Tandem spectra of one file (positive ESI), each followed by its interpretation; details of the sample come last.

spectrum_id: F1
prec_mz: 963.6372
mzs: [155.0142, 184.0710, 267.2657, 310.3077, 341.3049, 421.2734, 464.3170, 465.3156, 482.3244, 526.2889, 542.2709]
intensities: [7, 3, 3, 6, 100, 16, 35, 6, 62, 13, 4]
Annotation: The ion is C46H97N2O14P2+. This scan alone may not settle the call. Estimated probability 0.93. RT 7.2 min.
Peaks:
- 310.3077: C20H40NO+
- 482.3244: C30H44NO4+

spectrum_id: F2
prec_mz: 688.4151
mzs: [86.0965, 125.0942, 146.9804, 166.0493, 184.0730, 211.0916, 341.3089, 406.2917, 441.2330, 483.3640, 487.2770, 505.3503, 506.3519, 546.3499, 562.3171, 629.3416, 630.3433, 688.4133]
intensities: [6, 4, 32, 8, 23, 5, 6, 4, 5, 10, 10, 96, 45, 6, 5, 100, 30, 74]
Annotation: A weak lead: PC 25:1;O2, C33H64NO10P, [M+Na]+. Estimated probability 0.63. RT 7.3 min.
Peaks:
- 86.0965: C5H12N+
- 125.0942: C8H13O+
- 146.9804: C2H5NaO4P+
- 166.0493: C8H8NO3+
- 211.0916: C9H16NaO4+
- 441.2330: C21H39NaO6P+
- 629.3416: C30H55NaO10P+ (loss of C3H9N)
- 688.4133: precursor

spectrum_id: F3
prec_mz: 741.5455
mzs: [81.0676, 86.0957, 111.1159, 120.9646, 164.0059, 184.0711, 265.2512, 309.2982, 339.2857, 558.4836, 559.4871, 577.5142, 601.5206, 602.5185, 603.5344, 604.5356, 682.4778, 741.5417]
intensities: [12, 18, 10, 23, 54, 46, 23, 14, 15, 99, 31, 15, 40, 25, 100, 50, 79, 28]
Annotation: A weak lead: SM 34:1;O3, C39H79N2O7P, [M+Na]+. This scan alone may not settle the call. Estimated probability 0.66. RT 9.0 min.
Peaks:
- 86.0957: C5H12N+
- 111.1159: C8H15+
- 265.2512: C18H33O+
- 682.4778: C36H70NNaO7P+ (loss of C3H9N)
- 741.5417: precursor

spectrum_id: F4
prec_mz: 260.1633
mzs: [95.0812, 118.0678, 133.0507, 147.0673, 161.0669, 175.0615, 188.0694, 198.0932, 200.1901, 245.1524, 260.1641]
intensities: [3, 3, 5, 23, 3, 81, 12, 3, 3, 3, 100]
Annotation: [M+H]+ of C16H21NO2; best candidate, uncertain: 2-heptyl-3-hydroxy-4(1H)-Quinolone, CCCCCCCc1nc2ccccc2c(O)c1O. Estimated probability 0.63. RT 9.3 min.
Structure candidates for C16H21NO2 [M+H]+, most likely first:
- 0.63 2-heptyl-3-hydroxy-4(1H)-Quinolone, CCCCCCCc1nc2ccccc2c(O)c1O
- 0.05 2-heptan-2-yl-3-hydroxy-1H-quinolin-4-one, CCCCCC(C)c1[nH]c2ccccc2c(=O)c1O
- 0.32 none of these
Peaks:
- 147.0673: C9H9NO+•
- 175.0615: C10H9NO2+•
- 188.0694: C11H10NO2+ (loss of C5H12)
- 260.1641: precursor

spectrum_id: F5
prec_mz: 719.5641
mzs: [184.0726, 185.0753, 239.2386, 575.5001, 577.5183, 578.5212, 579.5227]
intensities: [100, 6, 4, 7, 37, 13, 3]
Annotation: C39H80N2O7P+; most likely C39H79N2O7P as [M+H]+. No structure assigned. Estimated probability 0.86. RT 9.3 min.
Peaks:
- 184.0726: C5H15NO4P+

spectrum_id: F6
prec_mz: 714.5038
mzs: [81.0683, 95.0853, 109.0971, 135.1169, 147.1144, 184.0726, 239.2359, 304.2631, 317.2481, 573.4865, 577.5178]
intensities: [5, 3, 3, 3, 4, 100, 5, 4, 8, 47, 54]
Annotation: The ion is C39H73NO8P+. Likely class: Glycerophospholipids. This scan alone may not settle the call. Estimated probability 0.97. RT 9.8 min.
Peaks:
- 81.0683: C6H9+
- 184.0726: C5H15NO4P+
- 239.2359: C16H31O+
- 573.4865: C37H65O4+
- 577.5178: C37H69O4+

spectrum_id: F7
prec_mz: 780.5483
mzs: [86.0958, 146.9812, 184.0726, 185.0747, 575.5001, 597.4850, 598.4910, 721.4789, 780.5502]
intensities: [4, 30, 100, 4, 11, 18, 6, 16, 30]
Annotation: Tentative composition C42H80NNaO8P+. Likely class: Glycerophospholipids. Estimated probability 0.62. RT 9.9 min.
Peaks:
- 146.9812: C2H5NaO4P+
- 780.5502: precursor

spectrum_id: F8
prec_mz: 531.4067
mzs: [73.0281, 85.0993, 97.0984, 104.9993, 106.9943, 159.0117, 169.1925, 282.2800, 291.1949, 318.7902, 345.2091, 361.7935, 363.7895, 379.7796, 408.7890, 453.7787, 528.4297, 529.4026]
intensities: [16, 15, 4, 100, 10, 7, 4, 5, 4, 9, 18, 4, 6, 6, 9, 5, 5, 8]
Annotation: Likely CCCCCCCCCCCCOC(=O)CCSCCC(=O)OCCCCCCC(O)CCCCC or a close isomer (C30H58O5S, [M+H]+). This scan alone may not settle the call. Estimated probability 0.71. RT 11.2 min.
Structure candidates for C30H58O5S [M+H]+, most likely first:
- 0.30 Didodecyl 3,3'-sulphinylbispropionate, CCCCCCCCCCCCOC(=O)CC[S+]([O-])CCC(=O)OCCCCCCCCCCCC
- 0.10 CCCCCCCCCCCCOC(=O)CCSCCC(=O)OCCCCCCC(O)CCCCC
- 0.60 none of these
Peaks:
- 73.0281: C3H5O2+
- 104.9993: C3H5O2S+
- 345.2091: C18H33O4S+

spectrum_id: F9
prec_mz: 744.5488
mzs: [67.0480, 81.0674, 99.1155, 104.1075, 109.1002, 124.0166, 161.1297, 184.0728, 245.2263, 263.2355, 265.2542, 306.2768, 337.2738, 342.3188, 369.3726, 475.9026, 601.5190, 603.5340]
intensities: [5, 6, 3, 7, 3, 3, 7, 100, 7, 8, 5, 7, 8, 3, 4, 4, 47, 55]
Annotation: Tentative composition C41H79NO8P+. Likely class: Glycerophospholipids. Estimated probability 0.80. RT 12.8 min.
Peaks:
- 184.0728: C5H15NO4P+
- 245.2263: C18H29+
- 263.2355: C18H31O+
- 306.2768: C20H36NO+
- 603.5340: C39H71O4+

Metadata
MS platform: impact
This injection: medium: SCFM1 with 0.5% porcine gastric mucin; time: 72 h; run type: medium control
Project: Porcine Gastric Mucin Impacts Pseudomonas aeruginosa Chemotype
